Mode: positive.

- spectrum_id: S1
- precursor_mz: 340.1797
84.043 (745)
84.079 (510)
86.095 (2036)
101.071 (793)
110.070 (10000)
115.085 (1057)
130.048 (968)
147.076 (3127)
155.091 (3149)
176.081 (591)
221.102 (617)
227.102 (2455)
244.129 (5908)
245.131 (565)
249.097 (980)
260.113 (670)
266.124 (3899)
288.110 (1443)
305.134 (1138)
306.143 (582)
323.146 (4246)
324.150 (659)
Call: Low-mass fragments fit 115.085 C5H11N2O+, 101.071 C4H9N2O+, 86.095 C5H12N+, 84.079 C5H10N+. Often a marker: 86.095 (leucine or isoleucine immonium); isomers are possible. Eluted at 44 s.

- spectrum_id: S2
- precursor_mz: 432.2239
115.053 (221)
117.059 (244)
118.065 (987) <C8H8N+>
119.067 (119)
130.066 (202)
132.079 (474) <C9H10N+>
141.099 (111)
142.065 (267)
143.072 (567)
144.080 (899) <C10H10N+>
145.083 (143)
146.059 (3032) <C9H8NO+>
147.063 (247)
159.092 (663) <C10H11N2+>
170.058 (407) <C11H8NO+>
188.070 (10000) <C11H10NO2+>
189.073 (1031)
205.097 (5508) <C11H13N2O2+>
206.100 (509)
211.106 (402) <C10H15N2O3+>
228.135 (240)
245.136 (105)
Call: Tentatively CC(C)CC(NC(=O)C(N)CC(N)=O)C(=O)NC(Cc1c[nH]c2ccccc12)C(=O)O or a related isomer (C21H29N5O5, [M+H]+). Likely class: Polypeptides. Eluted at 53 s.
Chance of each structure for C21H29N5O5 [M+H]+: CC(C)CC(NC(=O)C(N)CC(N)=O)C(=O)NC(Cc1c[nH]c2ccccc12)C(=O)O: 0.23; CCC(C)C(NC(=O)C(N)CC(N)=O)C(=O)NC(Cc1c[nH]c2ccccc12)C(=O)O: 0.07; something else: 0.70

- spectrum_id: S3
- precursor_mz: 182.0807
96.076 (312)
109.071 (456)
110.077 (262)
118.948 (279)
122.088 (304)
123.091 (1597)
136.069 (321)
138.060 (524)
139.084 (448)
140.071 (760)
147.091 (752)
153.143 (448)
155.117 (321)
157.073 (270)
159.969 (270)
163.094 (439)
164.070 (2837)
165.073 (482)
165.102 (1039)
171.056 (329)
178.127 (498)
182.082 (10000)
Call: Best ion formula, uncertain: C9H12NO3+. Eluted at 53 s.

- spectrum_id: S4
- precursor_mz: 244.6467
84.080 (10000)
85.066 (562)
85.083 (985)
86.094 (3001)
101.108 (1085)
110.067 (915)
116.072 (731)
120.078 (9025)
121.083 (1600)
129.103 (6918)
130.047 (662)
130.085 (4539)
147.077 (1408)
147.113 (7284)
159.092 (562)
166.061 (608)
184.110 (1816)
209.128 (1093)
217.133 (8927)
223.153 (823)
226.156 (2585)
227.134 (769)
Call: No confident match or formula. Eluted at 46 s.

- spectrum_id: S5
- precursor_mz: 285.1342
81.043 (92)
82.051 (268)
83.059 (221) <C4H7N2+>
84.079 (87)
86.095 (104)
93.044 (99)
95.059 (54)
110.070 (2686) <C5H8N3+ loss of C10H9NO2>
111.073 (132)
120.080 (870) <C8H10N+ loss of C7H7N3O2>
130.063 (60)
138.064 (117) <C6H8N3O+ loss of C9H9NO>
166.061 (717) <C7H8N3O2+ loss of C8H9N>
173.128 (102)
212.118 (757)
213.119 (85)
240.112 (96)
257.139 (1101) <C14H17N4O+ loss of CO>
258.140 (127)
267.122 (83)
268.108 (348) <C15H14N3O2+ loss of NH3>
285.134 (10000) <C15H17N4O2+ (precursor)>
Call: Likely CYCLO(-HIS-PHE), O=C1NC(Cc2cnc[nH]2)C(=O)NC1Cc1ccccc1 or a close isomer (C15H16N4O2, [M+H]+). Likely class: Carboxylic acids and derivatives. Eluted at 44 s.
Chance of each structure: CYCLO(-HIS-PHE), O=C1NC(Cc2cnc[nH]2)C(=O)NC1Cc1ccccc1 as [M+H]+: 0.71; Phe-his, NC(Cc1ccccc1)C(=O)NC(Cc1cnc[nH]1)C(=O)O as [M+H-H2O]+: 0.09; something else: 0.20

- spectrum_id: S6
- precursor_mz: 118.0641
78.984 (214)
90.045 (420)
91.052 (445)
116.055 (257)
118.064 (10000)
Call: Ion formula C8H8N+; adduct and structure open. Eluted at 53 s.

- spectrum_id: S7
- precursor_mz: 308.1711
84.044 (67)
84.080 (272) <C5H10N+>
86.095 (147)
98.059 (616) <C5H8NO+>
110.069 (89)
114.063 (88)
120.078 (115)
122.096 (150)
125.070 (1108) <C6H9N2O+ loss of C8H13N3O2>
126.071 (86)
129.101 (123)
136.076 (120)
154.074 (192)
166.097 (157)
167.117 (1409) <C9H15N2O+ loss of C5H7N3O2>
168.124 (81)
193.097 (97)
195.112 (6479) <C10H15N2O2+ loss of C4H7N3O>
196.116 (584)
291.142 (111)
308.171 (10000) <C14H22N5O3+ (precursor)>
Call: Likely formula C14H21N5O3 ([M+H]+, ion C14H22N5O3+). Eluted at 33 s.

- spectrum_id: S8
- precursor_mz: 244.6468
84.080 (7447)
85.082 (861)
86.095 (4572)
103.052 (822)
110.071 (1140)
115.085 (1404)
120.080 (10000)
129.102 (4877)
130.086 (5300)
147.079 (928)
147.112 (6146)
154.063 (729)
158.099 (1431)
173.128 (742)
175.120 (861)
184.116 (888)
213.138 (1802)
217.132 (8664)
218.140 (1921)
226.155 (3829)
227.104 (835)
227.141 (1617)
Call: No confident match or formula. Eluted at 48 s.

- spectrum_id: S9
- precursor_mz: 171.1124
75.052 (154)
81.065 (219)
84.083 (178)
86.095 (2334) <C5H12N+ loss of C3H3NO2>
97.063 (648) <C6H9O+ loss of C2H6N2O>
98.095 (1969) <C6H12N+ loss of C2H3NO2>
100.075 (600) <C5H10NO+ loss of C3H5NO>
114.089 (470) <C6H12NO+ loss of C2H3NO>
115.054 (4196)
115.122 (162)
126.090 (1782) <C7H12NO+ loss of CH3NO>
133.953 (154)
140.048 (170)
140.071 (162)
142.065 (1208)
143.120 (899)
148.984 (227)
153.064 (267)
154.084 (203) <C8H12NO2+ loss of NH3>
155.024 (146)
160.076 (194)
171.113 (10000) <C8H15N2O2+ (precursor)>
Call: Likely formula C8H14N2O2 ([M+H]+, ion C8H15N2O2+). Likely class: Carboxylic acids and derivatives. Eluted at 52 s.
Chance of each structure for C8H14N2O2 [M+H]+: CCC(C)C1NC(=O)CNC1=O: 0.11; 3-(2-methylpropyl)piperazine-2,5-dione, CC(C)CC1NC(=O)CNC1=O: 0.11; 3,3-diethylpiperazine-2,5-dione, CCC1(CC)NC(=O)CNC1=O: 0.08; 3-butylpiperazine-2,5-dione, CCCCC1NC(=O)CNC1=O: 0.05; something else: 0.65

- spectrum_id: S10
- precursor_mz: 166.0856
79.053 (212)
84.080 (134)
84.960 (108)
95.060 (1472)
96.063 (113)
103.053 (713) <C8H7+ loss of CH5NO2>
120.080 (10000) <C8H10N+ loss of CH2O2>
121.083 (789)
130.069 (108)
131.046 (351)
139.073 (111)
139.086 (157)
139.124 (108)
148.074 (101)
149.057 (358)
149.105 (108)
166.086 (2064) <C9H12NO2+ (precursor)>
Call: [M+H]+ of C9H11NO2; best candidate, uncertain: Phenylalanine, NC(Cc1ccccc1)C(=O)O. Eluted at 34 s.
Chance of each structure for C9H11NO2 [M+H]+: Phenylalanine, NC(Cc1ccccc1)C(=O)O: 0.66; something else: 0.34

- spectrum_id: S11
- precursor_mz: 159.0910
106.060 (74)
106.988 (130)
115.032 (106)
115.054 (375) <C9H7+ loss of CH4N2>
116.055 (204)
117.058 (953)
118.060 (564)
119.071 (93)
125.004 (93)
128.935 (102)
129.141 (93)
130.064 (1998) <C9H8N+ loss of CH3N>
131.071 (240)
132.080 (4622) <C9H10N+ loss of HCN>
133.083 (171)
140.043 (393)
141.029 (60)
142.064 (916) <C10H8N+ loss of NH3>
143.047 (185)
143.070 (296)
156.070 (116)
159.090 (10000) <C10H11N2+ (precursor)>
Call: Likely formula C10H10N2 ([M+H]+, ion C10H11N2+). Eluted at 51 s.
Chance of each structure for C10H10N2 [M+H]+: 1,2,3,4-tetrahydropyrrolo[2,3-b]indole, c1ccc2c3c([nH]c2c1)NCC3: 0.15; something else: 0.85

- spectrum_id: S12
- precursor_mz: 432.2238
115.053 (183)
117.057 (167)
118.064 (858) <C8H8N+>
130.064 (212)
132.081 (347)
142.065 (157)
143.072 (347)
144.079 (630) <C10H10N+>
146.059 (2349) <C9H8NO+>
147.062 (228)
159.091 (443) <C10H11N2+>
170.059 (287)
188.070 (10000) <C11H10NO2+>
189.073 (1017)
190.077 (115)
205.097 (6201) <C11H13N2O2+>
206.100 (603)
211.107 (433) <C10H15N2O3+>
228.133 (279)
244.129 (134)
Call: Tentatively CC(C)CC(NC(=O)C(N)CC(N)=O)C(=O)NC(Cc1c[nH]c2ccccc12)C(=O)O or a related isomer (C21H29N5O5, [M+H]+). Likely class: Polypeptides. Eluted at 52 s.
Chance of each structure for C21H29N5O5 [M+H]+: CC(C)CC(NC(=O)C(N)CC(N)=O)C(=O)NC(Cc1c[nH]c2ccccc12)C(=O)O: 0.23; CCC(C)C(NC(=O)C(N)CC(N)=O)C(=O)NC(Cc1c[nH]c2ccccc12)C(=O)O: 0.07; something else: 0.70

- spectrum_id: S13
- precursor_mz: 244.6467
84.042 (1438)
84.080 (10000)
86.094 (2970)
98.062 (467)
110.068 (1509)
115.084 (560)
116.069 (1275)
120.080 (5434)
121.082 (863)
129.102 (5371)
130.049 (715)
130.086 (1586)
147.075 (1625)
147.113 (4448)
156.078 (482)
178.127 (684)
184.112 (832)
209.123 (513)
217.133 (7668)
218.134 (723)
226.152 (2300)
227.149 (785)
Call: No confident match or formula. Eluted at 47 s.

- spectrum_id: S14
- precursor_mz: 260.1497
84.043 (3667) <C4H6NO+ loss of C9H12N4>
84.079 (7153) <C5H10N+ loss of C8H8N4O>
86.096 (1392) <C5H12N+ loss of C8H6N4O>
101.070 (677) <C4H9N2O+ loss of C9H9N3>
101.107 (1243) <C5H13N2+ loss of C8H5N3O>
102.053 (695)
105.071 (496)
120.080 (3174) <C8H10N+ loss of C5H8N4O>
121.085 (544)
129.101 (10000) <C6H13N2O+ loss of C7H5N3>
130.049 (6260)
130.105 (487)
147.076 (834)
173.118 (442)
181.133 (1458)
186.126 (487)
195.150 (848)
227.101 (1367)
231.147 (927)
244.130 (1074)
245.129 (521)
258.161 (1683)
Call: Tentatively 1,N6-Hydroxy-epoxyoctenal-adenine, CCCCCC(O)c1cnc2c3[nH]cnc3ncn12 or a related isomer (C13H17N5O, [M+H]+). This spectrum alone may not be enough to confirm it. Eluted at 44 s.
Chance of each structure for C13H17N5O [M+H]+: 1,N6-Hydroxy-epoxyoctenal-adenine, CCCCCC(O)c1cnc2c3[nH]cnc3ncn12: 0.44; something else: 0.56

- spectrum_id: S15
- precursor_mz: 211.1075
84.080 (8691) <C5H10N+ loss of C5H5NO3>
85.039 (2607) <C3H5N2O+ loss of C7H10O2>
86.095 (6670) <C5H12N+ loss of C5H3NO3>
87.098 (1488)
98.060 (1370) <C5H8NO+ loss of C5H7NO2>
110.071 (1458)
113.032 (2695)
113.107 (4124) <C6H13N2+ loss of C4H2O3>
114.090 (1163) <C6H12NO+ loss of C4H3NO2>
123.092 (1841) <C7H11N2+ loss of C3H4O3>
129.101 (8130) <C6H13N2O+ loss of C4H2O2>
130.083 (1576)
136.075 (7793) <C8H10NO+ loss of C2H5NO2>
141.101 (10000) <C7H13N2O+ loss of C3H2O2>
146.129 (1576)
151.089 (1414)
154.071 (1428)
165.055 (1414) <C9H9O3+ loss of CH6N2>
169.096 (3933) <C8H13N2O2+ loss of C2H2O>
183.148 (1399)
195.121 (1443)
211.107 (7275) <C10H15N2O3+ (precursor)>
Call: Best ion formula, uncertain: C10H15N2O3+. Eluted at 41 s.

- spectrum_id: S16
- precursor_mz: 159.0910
81.044 (142)
97.066 (142)
105.074 (95)
115.052 (673) <C9H7+ loss of CH4N2>
116.048 (133)
116.977 (104)
117.055 (1104)
117.959 (95)
118.067 (275)
130.063 (2042) <C9H8N+ loss of CH3N>
131.068 (99)
132.080 (4468) <C9H10N+ loss of HCN>
133.065 (109)
134.057 (85)
135.083 (142)
140.033 (90)
140.048 (218)
142.063 (1572) <C10H8N+ loss of NH3>
144.075 (90)
144.179 (99)
156.016 (114)
159.091 (10000) <C10H11N2+ (precursor)>
Call: Likely formula C10H10N2 ([M+H]+, ion C10H11N2+). Eluted at 51 s.
Chance of each structure for C10H10N2 [M+H]+: 1,2,3,4-tetrahydropyrrolo[2,3-b]indole, c1ccc2c3c([nH]c2c1)NCC3: 0.15; something else: 0.85

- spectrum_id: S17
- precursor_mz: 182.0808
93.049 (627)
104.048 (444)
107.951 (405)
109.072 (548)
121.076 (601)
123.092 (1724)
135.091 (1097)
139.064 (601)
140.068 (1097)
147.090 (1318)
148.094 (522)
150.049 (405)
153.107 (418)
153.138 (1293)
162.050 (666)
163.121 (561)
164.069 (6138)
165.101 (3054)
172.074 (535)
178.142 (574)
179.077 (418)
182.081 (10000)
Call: Best ion formula, uncertain: C9H12NO3+. Eluted at 53 s.

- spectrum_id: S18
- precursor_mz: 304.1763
84.044 (253) <C4H6NO+>
84.078 (177)
86.095 (685) <C5H12N+>
91.053 (574) <C7H7+>
98.059 (967) <C5H8NO+>
105.068 (354) <C8H9+ loss of C7H13N5O2>
110.069 (420)
120.080 (1072) <C8H10N+ loss of C7H12N4O2>
129.099 (271)
130.064 (182) <C9H8N+ loss of C6H14N4O2>
136.077 (204)
156.075 (186) <C6H10N3O2+ loss of C9H12N2>
172.112 (521) <C12H14N+ loss of C3H8N4O2>
175.087 (454) <C10H11N2O+ loss of C5H11N3O>
200.108 (650) <C13H14NO+ loss of C2H8N4O>
201.108 (191)
217.132 (1593) <C13H17N2O+ loss of C2H5N3O>
218.136 (283)
245.128 (4060) <C14H17N2O2+ loss of CH5N3>
246.131 (475)
287.152 (485)
304.176 (10000) <C15H22N5O2+ (precursor)>
Call: Likely N=C(N)NCCCC1NC(=O)C(Cc2ccccc2)NC1=O or a close isomer (C15H21N5O2, [M+H]+). Likely class: Carboxylic acids and derivatives. Eluted at 45 s.
Chance of each structure for C15H21N5O2 [M+H]+: N=C(N)NCCCC1NC(=O)C(Cc2ccccc2)NC1=O: 0.73; something else: 0.27

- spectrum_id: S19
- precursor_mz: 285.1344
81.043 (156) <C4H5N2+>
82.052 (379)
83.059 (258) <C4H7N2+>
84.079 (203) <C5H10N+>
86.095 (369) <C5H12N+ loss of C10H5N3O2>
93.043 (134)
110.070 (3384) <C5H8N3+ loss of C10H9NO2>
111.073 (138)
116.071 (123)
120.080 (1404) <C8H10N+ loss of C7H7N3O2>
130.067 (169)
138.064 (137)
144.080 (147) <C10H10N+ loss of C5H7N3O2>
156.076 (214) <C6H10N3O2+ loss of C9H7N>
166.060 (499) <C7H8N3O2+ loss of C8H9N>
173.125 (335)
212.117 (1053) <C13H14N3+ loss of C2H3NO2>
213.120 (172)
257.138 (939) <C14H17N4O+ loss of CO>
258.148 (163)
268.107 (248) <C15H14N3O2+ loss of NH3>
285.134 (10000) <C15H17N4O2+ (precursor)>
Call: Tentatively CYCLO(-HIS-PHE), O=C1NC(Cc2cnc[nH]2)C(=O)NC1Cc1ccccc1 or a related isomer (C15H16N4O2, [M+H]+). Likely class: Carboxylic acids and derivatives. Eluted at 42 s.
Chance of each structure: CYCLO(-HIS-PHE), O=C1NC(Cc2cnc[nH]2)C(=O)NC1Cc1ccccc1 as [M+H]+: 0.69; Phe-his, NC(Cc1ccccc1)C(=O)NC(Cc1cnc[nH]1)C(=O)O as [M+H-H2O]+: 0.09; something else: 0.22

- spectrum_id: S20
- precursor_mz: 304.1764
86.095 (225) <C5H12N+>
91.054 (469) <C7H7+>
98.059 (1230) <C5H8NO+>
99.065 (123)
110.071 (140)
120.080 (1032) <C8H10N+ loss of C7H12N4O2>
129.099 (120)
130.065 (350) <C9H8N+ loss of C6H14N4O2>
144.080 (114)
170.096 (191) <C12H12N+ loss of C3H10N4O2>
172.077 (141)
172.111 (498) <C12H14N+ loss of C3H8N4O2>
175.085 (575) <C10H11N2O+ loss of C5H11N3O>
185.161 (104)
200.106 (981) <C13H14NO+ loss of C2H8N4O>
217.133 (2111) <C13H17N2O+ loss of C2H5N3O>
218.136 (220)
244.144 (230) <C14H18N3O+ loss of CH4N2O>
245.128 (4495) <C14H17N2O2+ loss of CH5N3>
246.130 (514)
287.149 (648) <C15H19N4O2+ loss of NH3>
304.176 (10000) <C15H22N5O2+ (precursor)>
Call: Likely N=C(N)NCCCC1NC(=O)C(Cc2ccccc2)NC1=O or a close isomer (C15H21N5O2, [M+H]+). Likely class: Carboxylic acids and derivatives. Eluted at 44 s.
Chance of each structure for C15H21N5O2 [M+H]+: N=C(N)NCCCC1NC(=O)C(Cc2ccccc2)NC1=O: 0.74; something else: 0.26

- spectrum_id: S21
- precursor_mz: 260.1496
84.043 (4419) <C4H6NO+ loss of C8H16O4>
84.080 (6934) <C5H10N+ loss of C7H12O5>
86.096 (851) <C5H12N+ loss of C7H10O5>
101.106 (977)
102.055 (551) <C4H8NO2+ loss of C8H14O3>
105.070 (660) <C8H9+ loss of C4H13NO5>
110.068 (428)
115.086 (951)
120.080 (1906) <C8H10N+ loss of C4H12O5>
129.102 (10000)
130.049 (4839) <C5H8NO3+ loss of C7H14O2>
130.102 (555)
147.076 (1128)
147.111 (465)
181.132 (1210)
186.128 (593)
195.148 (921)
227.101 (1348)
231.149 (753)
244.125 (625)
245.129 (439)
258.157 (1277)
Call: Best ion formula, uncertain: C12H22NO5+. This spectrum alone may not be enough to confirm it. Eluted at 45 s.

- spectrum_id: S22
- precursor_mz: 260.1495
84.044 (4871) <C4H6NO+ loss of C9H12N4>
84.080 (9219) <C5H10N+ loss of C8H8N4O>
86.095 (602) <C5H12N+ loss of C8H6N4O>
101.107 (1547) <C5H13N2+ loss of C8H5N3O>
102.054 (717)
105.071 (714) <C8H9+ loss of C5H9N5O>
115.086 (862) <C5H11N2O+ loss of C8H7N3>
120.080 (2622) <C8H10N+ loss of C5H8N4O>
129.101 (10000) <C6H13N2O+ loss of C7H5N3>
130.049 (5029)
130.103 (525)
147.077 (1005)
156.077 (497)
165.108 (482)
181.133 (1259)
186.127 (548)
195.148 (1233)
227.104 (1912)
231.149 (1019)
244.127 (1324)
245.129 (742)
258.157 (1538)
Call: Tentatively 1,N6-Hydroxy-epoxyoctenal-adenine, CCCCCC(O)c1cnc2c3[nH]cnc3ncn12 or a related isomer (C13H17N5O, [M+H]+). This spectrum alone may not be enough to confirm it. Eluted at 46 s.
Chance of each structure for C13H17N5O [M+H]+: 1,N6-Hydroxy-epoxyoctenal-adenine, CCCCCC(O)c1cnc2c3[nH]cnc3ncn12: 0.44; something else: 0.56

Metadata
Species: Escherichia coli
Acquired on: maXis 4G
Preparation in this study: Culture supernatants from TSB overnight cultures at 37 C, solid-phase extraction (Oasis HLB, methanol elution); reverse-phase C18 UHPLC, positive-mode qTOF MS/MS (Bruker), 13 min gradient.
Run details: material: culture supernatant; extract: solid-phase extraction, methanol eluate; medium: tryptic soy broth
Project: AMG Bloom Attack
Repository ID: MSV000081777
